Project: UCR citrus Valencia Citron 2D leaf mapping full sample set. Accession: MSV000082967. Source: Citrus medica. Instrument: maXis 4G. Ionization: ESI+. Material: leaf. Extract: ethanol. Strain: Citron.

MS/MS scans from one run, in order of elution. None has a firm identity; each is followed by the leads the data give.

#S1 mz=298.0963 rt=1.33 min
mz:298.094 ab:24.3 "C11H16N5O3S+ (precursor)"
mz:251.155 ab:11.1
mz:251.060 ab:5.2 "C10H11N4O2S+"
mz:239.134 ab:8.7
mz:235.089 ab:12.5
mz:228.037 ab:6.9
mz:215.075 ab:7.3
mz:177.059 ab:16.7
mz:137.059 ab:15.6 "C8H9O2+"
mz:136.061 ab:100.0 "C5H6N5+ protonated adenine"
mz:120.036 ab:5.6
mz:116.058 ab:8.7
mz:107.031 ab:5.2
mz:105.036 ab:12.8 "C4H9OS+"
Result: [M+H]+ of C11H15N5O3S, probably 5'-methylthioadenosine, CSCC1OC(n2cnc3c(N)ncnc32)C(O)C1O.
Possible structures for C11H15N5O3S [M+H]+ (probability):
  5'-methylthioadenosine, CSCC1OC(n2cnc3c(N)ncnc32)C(O)C1O: 72%
  something else: 28%

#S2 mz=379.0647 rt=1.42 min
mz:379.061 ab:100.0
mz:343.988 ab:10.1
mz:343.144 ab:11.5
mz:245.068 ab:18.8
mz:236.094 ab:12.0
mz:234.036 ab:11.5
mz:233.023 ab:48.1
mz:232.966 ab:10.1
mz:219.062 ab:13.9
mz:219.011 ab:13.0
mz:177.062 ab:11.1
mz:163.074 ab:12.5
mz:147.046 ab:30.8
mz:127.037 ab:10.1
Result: Best ion formula, uncertain: C15H16NaO10+. A better scan would help confirm this.

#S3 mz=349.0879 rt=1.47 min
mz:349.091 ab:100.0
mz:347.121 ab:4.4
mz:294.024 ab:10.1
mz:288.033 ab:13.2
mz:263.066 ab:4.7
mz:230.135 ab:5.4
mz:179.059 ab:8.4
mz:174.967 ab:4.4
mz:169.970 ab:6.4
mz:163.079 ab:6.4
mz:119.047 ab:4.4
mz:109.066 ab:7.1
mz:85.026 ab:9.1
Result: Best ion formula, uncertain: C15H18NaO8+. A better scan would help confirm this.

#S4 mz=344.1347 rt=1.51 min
mz:307.116 ab:7.5
mz:301.056 ab:7.5
mz:293.056 ab:6.0
mz:249.084 ab:9.4
mz:196.072 ab:10.0
mz:180.110 ab:6.6
mz:180.086 ab:15.7 "C6H14NO5+"
mz:180.068 ab:6.6
mz:165.126 ab:8.5 "C11H17O+"
mz:165.053 ab:100.0 "C9H9O3+"
mz:163.064 ab:9.1
mz:163.038 ab:12.9 "C9H7O3+"
mz:158.986 ab:6.9
mz:147.045 ab:74.9 "C9H7O2+"
Result: C15H22NO8+; most likely C15H21NO8 as [M+H]+. No structure assigned. A better scan would help confirm this.
Possible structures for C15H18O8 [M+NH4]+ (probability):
  Coumaroyl Hexoside, O=C(C=Cc1ccc(O)cc1)OC1OC(CO)C(O)C(O)C1O: 9%
  O=C(O)C=Cc1ccc(OC2OC(CO)C(O)C(O)C2O)cc1: 5%
  something else: 86%

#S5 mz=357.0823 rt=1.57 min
mz:342.179 ab:6.8
mz:341.192 ab:6.8
mz:287.093 ab:6.2
mz:246.077 ab:10.3
mz:193.047 ab:6.5
mz:191.066 ab:7.5
mz:180.983 ab:7.9
mz:174.054 ab:12.0
mz:171.110 ab:7.9
mz:161.055 ab:13.0
mz:148.048 ab:30.1
mz:147.043 ab:100.0 "C9H7O2+"
mz:137.058 ab:8.6
mz:119.051 ab:8.2
Result: Best ion formula, uncertain: C15H17O10+. Another ion of the same compound would help confirm this.

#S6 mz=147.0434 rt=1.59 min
mz:147.043 ab:100.0 "C9H7O2+ (precursor)"
mz:135.033 ab:4.3
mz:130.056 ab:3.3
mz:128.942 ab:2.6
mz:123.048 ab:4.4
mz:119.050 ab:26.7 "C8H7O+"
mz:119.030 ab:3.6
mz:105.008 ab:3.0
mz:104.045 ab:4.8
mz:91.054 ab:4.1 "C7H7+"
Result: Composition C9H7O2+; not identified further. A better scan would help confirm this.

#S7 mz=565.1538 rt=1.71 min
mz:565.152 ab:61.1 "C26H29O14+ (precursor)"
mz:434.110 ab:25.6
mz:433.120 ab:58.4
mz:415.099 ab:37.4 "C21H19O9+"
mz:380.085 ab:14.5
mz:373.084 ab:18.7
mz:337.071 ab:15.3 "C19H13O6+"
mz:323.092 ab:21.0 "C19H15O5+"
mz:313.071 ab:100.0 "C17H13O6+"
mz:297.071 ab:17.6
mz:283.067 ab:21.4 "C9H15O10+"
mz:267.067 ab:13.0
mz:233.020 ab:16.0
mz:232.036 ab:13.4
Result: C26H29O14+; most likely C26H28O14 as [M+H]+. No structure assigned. Class: Flavonoids.

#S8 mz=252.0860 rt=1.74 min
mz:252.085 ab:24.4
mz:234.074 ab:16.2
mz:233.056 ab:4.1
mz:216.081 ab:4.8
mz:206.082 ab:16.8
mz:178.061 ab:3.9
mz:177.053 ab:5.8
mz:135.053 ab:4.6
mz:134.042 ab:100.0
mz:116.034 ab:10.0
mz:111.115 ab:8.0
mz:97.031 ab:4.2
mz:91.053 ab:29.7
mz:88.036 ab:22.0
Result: Composition C12H14NO5+; not identified further. A better scan would help confirm this.

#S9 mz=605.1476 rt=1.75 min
mz:605.149 ab:100.0 "C26H30NaO15+ (precursor)"
mz:473.102 ab:22.3 "C21H22NaO11+"
mz:455.093 ab:12.3
mz:443.130 ab:16.0
mz:405.046 ab:11.5 "C18H13O11+"
mz:363.048 ab:11.5 "C18H12NaO7+"
mz:353.062 ab:13.8
mz:337.054 ab:29.4
mz:326.138 ab:10.4
mz:325.053 ab:11.9
mz:312.070 ab:13.8
mz:271.018 ab:13.4
mz:213.127 ab:10.0 "C15H17O+"
mz:189.854 ab:9.7
Result: Best ion formula, uncertain: C26H30NaO15+.

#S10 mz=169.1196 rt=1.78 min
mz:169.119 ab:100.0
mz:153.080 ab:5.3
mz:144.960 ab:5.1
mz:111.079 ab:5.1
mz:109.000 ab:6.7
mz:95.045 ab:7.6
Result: Best ion formula, uncertain: C8H18NaO2+.

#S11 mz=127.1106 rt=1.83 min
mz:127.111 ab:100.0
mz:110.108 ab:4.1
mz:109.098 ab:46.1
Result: Best ion formula, uncertain: C8H15O+. A better scan would help confirm this.

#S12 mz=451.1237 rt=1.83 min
mz:434.118 ab:42.6
mz:433.111 ab:44.3 "C21H21O10+"
mz:415.099 ab:39.9 "C21H19O9+"
mz:355.078 ab:24.6 "C19H15O7+"
mz:331.068 ab:32.9
mz:297.054 ab:34.2
mz:261.041 ab:31.2 "C13H9O6+"
mz:253.071 ab:22.8 "C12H13O6+"
mz:219.031 ab:40.4
mz:217.050 ab:26.8 "C12H9O4+"
mz:205.048 ab:29.8 "C11H9O4+"
mz:195.029 ab:66.2 "C9H7O5+"
mz:193.053 ab:29.4
mz:121.027 ab:100.0 "C7H5O2+"
Result: Tentatively 6C-glucosyl-2-hydroxynaringenin, O=C(CC(=O)c1c(O)cc(O)c(C2OC(CO)C(O)C(O)C2O)c1O)c1ccc(O)cc1 (C21H22O11, [M+H]+).
Possible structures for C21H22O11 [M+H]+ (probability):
  6C-glucosyl-2-hydroxynaringenin, O=C(CC(=O)c1c(O)cc(O)c(C2OC(CO)C(O)C(O)C2O)c1O)c1ccc(O)cc1: 60%
  O=C1CC(O)(c2ccc(O)cc2)Oc2c1c(O)cc(O)c2C1OC(CO)C(O)C(O)C1O: 10%
  something else: 30%

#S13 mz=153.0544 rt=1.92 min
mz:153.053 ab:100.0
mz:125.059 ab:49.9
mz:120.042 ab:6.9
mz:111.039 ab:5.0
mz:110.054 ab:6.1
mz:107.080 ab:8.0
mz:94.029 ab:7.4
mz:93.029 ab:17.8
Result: Precursor loses CO to 125.059.

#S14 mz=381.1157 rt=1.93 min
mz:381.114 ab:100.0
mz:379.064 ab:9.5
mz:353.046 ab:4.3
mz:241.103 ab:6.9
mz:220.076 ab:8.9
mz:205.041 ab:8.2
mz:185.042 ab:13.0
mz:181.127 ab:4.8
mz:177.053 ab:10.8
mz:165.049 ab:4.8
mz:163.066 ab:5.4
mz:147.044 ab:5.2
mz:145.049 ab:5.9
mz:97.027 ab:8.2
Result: Best ion formula, uncertain: C16H22NaO9+. A better scan would help confirm this.

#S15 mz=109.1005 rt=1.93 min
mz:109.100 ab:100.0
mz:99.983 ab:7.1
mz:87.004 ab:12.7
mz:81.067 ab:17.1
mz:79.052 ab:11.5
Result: Best ion formula, uncertain: C8H13+. A better scan would help confirm this.

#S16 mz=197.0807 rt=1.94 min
mz:197.080 ab:33.4 "C10H13O4+ (precursor)"
mz:180.072 ab:11.7
mz:179.069 ab:97.4 "C10H11O3+"
mz:173.104 ab:3.1
mz:168.976 ab:2.8
mz:161.057 ab:3.0
mz:151.086 ab:4.2
mz:138.060 ab:10.9
mz:137.060 ab:100.0 "C8H9O2+"
mz:129.089 ab:2.9
mz:123.081 ab:2.8
mz:121.101 ab:3.3
mz:116.965 ab:3.5
mz:79.055 ab:2.7
Result: C10H13O4+; most likely C10H12O4 as [M+H]+. No structure assigned. A better scan would help confirm this.
Possible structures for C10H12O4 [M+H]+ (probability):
  Xanthoxylin, COc1cc(O)c(C(C)=O)c(OC)c1: 12%
  4-acetyl-3,5-dihydroxy-6,6-dimethylcyclohexa-2,4-dien-1-one, CC(=O)C1=C(O)C(C)(C)C(=O)C=C1O: 5%
  2-acetyl-2,3,4,5-tetrahydrooxonine-6,9-dione, CC(=O)C1CCCC(=O)C=CC(=O)O1: 4%
  something else: 79%

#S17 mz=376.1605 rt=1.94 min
mz:288.116 ab:9.7
mz:277.020 ab:10.0
mz:237.041 ab:8.0
mz:235.036 ab:8.3
mz:198.076 ab:14.5 "C9H12NO4+"
mz:197.082 ab:55.0 "C10H13O4+"
mz:193.010 ab:9.7
mz:180.071 ab:16.6
mz:179.070 ab:100.0 "C10H11O3+"
mz:147.043 ab:8.0 "C9H7O2+"
mz:145.053 ab:18.0
mz:138.062 ab:8.3
mz:137.056 ab:56.7
mz:91.052 ab:8.6
Result: C16H26NO9+; most likely C16H22O9 as [M+NH4]+. No structure assigned.

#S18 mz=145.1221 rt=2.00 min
mz:145.121 ab:13.0 "C8H17O2+ (precursor)"
mz:129.977 ab:2.9
mz:127.111 ab:93.9 "C8H15O+"
mz:127.073 ab:2.7
mz:119.048 ab:2.7
mz:118.059 ab:2.5
mz:117.073 ab:4.6
mz:116.985 ab:2.3
mz:110.102 ab:8.7
mz:109.101 ab:100.0 "C8H13+"
mz:104.045 ab:2.8
mz:96.073 ab:2.3
mz:83.086 ab:2.5
mz:81.067 ab:2.4
Result: C8H17O2+; most likely C8H16O2 as [M+H]+. No structure assigned. A better scan would help confirm this.

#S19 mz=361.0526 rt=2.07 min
mz:361.049 ab:50.6 "C15H14NaO9+ (precursor)"
mz:325.122 ab:7.1
mz:257.030 ab:7.9 "C10H9O8+"
mz:230.979 ab:9.0
mz:223.107 ab:12.4
mz:215.018 ab:100.0 "C8H7O7+"
mz:197.984 ab:7.5
mz:195.025 ab:13.5 "C7H8NaO5+"
mz:169.026 ab:43.8 "C9H6NaO2+"
mz:149.094 ab:10.5
mz:148.047 ab:7.5
mz:147.043 ab:36.0 "C9H7O2+"
mz:145.007 ab:11.6
mz:119.050 ab:16.9
Result: C15H14NaO9+; most likely C15H14O9 as [M+Na]+. No structure assigned. A better scan would help confirm this.
Possible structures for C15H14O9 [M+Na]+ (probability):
  2-O-acetyl-trans-coutaric acid, CC(=O)OC(C(=O)O)C(OC(=O)C=Cc1ccc(O)cc1)C(=O)O: 9%
  O=C(O)CC(C(=O)O)C(OC(=O)C=Cc1ccc(O)cc1)C(=O)O: 6%
  O=C(O)CC(CC(=O)O)(OC(=O)C=Cc1ccc(O)cc1)C(=O)O (in silico): 4%
  something else: 81%

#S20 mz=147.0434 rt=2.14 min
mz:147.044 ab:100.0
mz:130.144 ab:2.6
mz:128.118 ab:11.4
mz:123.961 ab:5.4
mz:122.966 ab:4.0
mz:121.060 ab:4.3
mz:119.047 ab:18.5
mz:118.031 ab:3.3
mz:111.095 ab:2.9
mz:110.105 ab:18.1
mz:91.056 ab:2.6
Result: Best ion formula, uncertain: C9H7O2+.

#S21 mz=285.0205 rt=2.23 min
mz:285.022 ab:47.5 "C10H10ClN4O2S+ (precursor)"
mz:271.021 ab:2.7
mz:263.046 ab:3.2
mz:259.020 ab:3.4
mz:245.053 ab:10.4
mz:237.037 ab:2.9
mz:220.049 ab:2.8
mz:217.053 ab:3.8
mz:199.030 ab:3.2
mz:157.018 ab:4.0
mz:156.010 ab:100.0 "C6H6NO2S+"
mz:130.015 ab:6.1
mz:108.043 ab:18.6
mz:86.101 ab:2.9
Result: Tentatively Sulfaclozine, Nc1ccc(S(=O)(=O)Nc2cncc(Cl)n2)cc1 (C10H9ClN4O2S, [M+H]+). Class: Benzene and substituted derivatives. A better scan would help confirm this.
Possible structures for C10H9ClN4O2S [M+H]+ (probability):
  Sulfaclozine, Nc1ccc(S(=O)(=O)Nc2cncc(Cl)n2)cc1: 52%
  Sulfachloropyridazine, Nc1ccc(S(=O)(=O)Nc2ccc(Cl)nn2)cc1: 33%
  something else: 15%

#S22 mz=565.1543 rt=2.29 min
mz:565.155 ab:59.3 "C26H29O14+ (precursor)"
mz:434.113 ab:13.8
mz:433.117 ab:37.4
mz:415.097 ab:22.0
mz:397.092 ab:18.1 "C21H17O8+"
mz:337.072 ab:13.8 "C19H13O6+"
mz:317.091 ab:7.6
mz:314.079 ab:8.6
mz:313.072 ab:100.0 "C17H13O6+"
mz:296.050 ab:7.0
mz:283.062 ab:20.3
mz:205.115 ab:8.0
mz:191.032 ab:7.6 "C10H7O4+"
mz:121.022 ab:6.8
Result: C26H29O14+; most likely C26H28O14 as [M+H]+. No structure assigned.

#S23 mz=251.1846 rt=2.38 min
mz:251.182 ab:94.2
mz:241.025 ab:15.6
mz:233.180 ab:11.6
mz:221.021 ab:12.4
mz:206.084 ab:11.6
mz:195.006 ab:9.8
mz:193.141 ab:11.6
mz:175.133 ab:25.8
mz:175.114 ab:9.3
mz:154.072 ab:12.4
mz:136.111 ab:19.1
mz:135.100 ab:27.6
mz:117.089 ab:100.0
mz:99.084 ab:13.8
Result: Best ion formula, uncertain: C12H27O5+. A better scan would help confirm this. Some main peaks are unassigned, so the spectrum may be mixed.

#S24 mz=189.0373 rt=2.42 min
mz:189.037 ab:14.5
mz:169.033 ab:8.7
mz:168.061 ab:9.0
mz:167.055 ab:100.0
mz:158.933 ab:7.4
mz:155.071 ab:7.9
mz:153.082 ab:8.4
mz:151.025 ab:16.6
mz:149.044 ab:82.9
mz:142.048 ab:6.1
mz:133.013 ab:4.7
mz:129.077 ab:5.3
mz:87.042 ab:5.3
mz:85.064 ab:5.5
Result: Likely siloxane background ion.

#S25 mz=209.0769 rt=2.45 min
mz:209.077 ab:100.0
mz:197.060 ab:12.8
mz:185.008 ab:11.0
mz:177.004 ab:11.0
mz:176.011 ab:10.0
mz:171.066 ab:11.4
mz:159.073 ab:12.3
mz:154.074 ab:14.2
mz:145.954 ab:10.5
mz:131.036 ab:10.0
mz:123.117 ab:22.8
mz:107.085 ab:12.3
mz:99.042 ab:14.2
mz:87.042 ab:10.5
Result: Unknown.

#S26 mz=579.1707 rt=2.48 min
mz:579.174 ab:25.5 "C27H31O14+ (precursor)"
mz:441.180 ab:5.5
mz:434.122 ab:10.5
mz:433.117 ab:38.8
mz:379.069 ab:4.7
mz:369.097 ab:4.4 "C20H17O7+"
mz:355.035 ab:4.9
mz:313.072 ab:7.2 "C17H13O6+"
mz:293.116 ab:6.2 "C19H17O3+"
mz:272.065 ab:10.0
mz:271.059 ab:100.0 "C15H11O5+"
mz:255.189 ab:4.6
mz:219.170 ab:4.6
mz:191.083 ab:5.2
Result: C27H31O14+; most likely C27H30O14 as [M+H]+. No structure assigned.

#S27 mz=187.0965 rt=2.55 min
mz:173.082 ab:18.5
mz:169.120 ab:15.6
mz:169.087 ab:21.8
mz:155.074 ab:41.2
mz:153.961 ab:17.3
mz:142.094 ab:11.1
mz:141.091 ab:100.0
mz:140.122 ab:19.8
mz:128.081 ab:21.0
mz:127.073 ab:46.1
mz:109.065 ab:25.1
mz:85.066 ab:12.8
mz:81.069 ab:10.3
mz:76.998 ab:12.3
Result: Composition C9H15O4+; not identified further. A better scan would help confirm this.

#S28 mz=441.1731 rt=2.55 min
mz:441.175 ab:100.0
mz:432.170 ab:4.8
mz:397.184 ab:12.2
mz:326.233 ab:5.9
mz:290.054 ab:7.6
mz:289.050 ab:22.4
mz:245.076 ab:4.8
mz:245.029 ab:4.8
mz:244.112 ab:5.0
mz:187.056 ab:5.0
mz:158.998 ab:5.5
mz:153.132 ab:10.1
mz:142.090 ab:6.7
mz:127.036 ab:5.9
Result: Best ion formula, uncertain: C19H30NaO10+.

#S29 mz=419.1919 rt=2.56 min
mz:383.169 ab:6.5 "C19H27O8+"
mz:249.058 ab:24.2 "C9H13O8+"
mz:231.049 ab:23.4 "C9H11O7+"
mz:159.028 ab:4.7 "C6H7O5+"
mz:154.131 ab:11.5
mz:153.127 ab:100.0 "C10H17O+"
mz:145.048 ab:50.6 "C6H9O4+"
mz:135.117 ab:48.7 "C10H15+"
mz:127.037 ab:24.1
mz:109.101 ab:4.0 "C8H13+"
mz:109.025 ab:7.8
mz:105.017 ab:35.5 "C3H5O4+"
mz:97.029 ab:6.6 "C5H5O2+"
mz:85.027 ab:11.0
Result: C19H31O10+; most likely C19H30O10 as [M+H]+. No structure assigned. Class: Prenol lipids.
Possible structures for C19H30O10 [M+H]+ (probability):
  CC(C)C1=CC(OC2OC(COC(=O)CC(=O)O)C(O)C(O)C2O)C(C)(O)CC1: 27%
  CC(C)C1=C(OC2OC(COC(=O)CC(=O)O)C(O)C(O)C2O)CC(C)(O)CC1: 5%
  something else: 68%
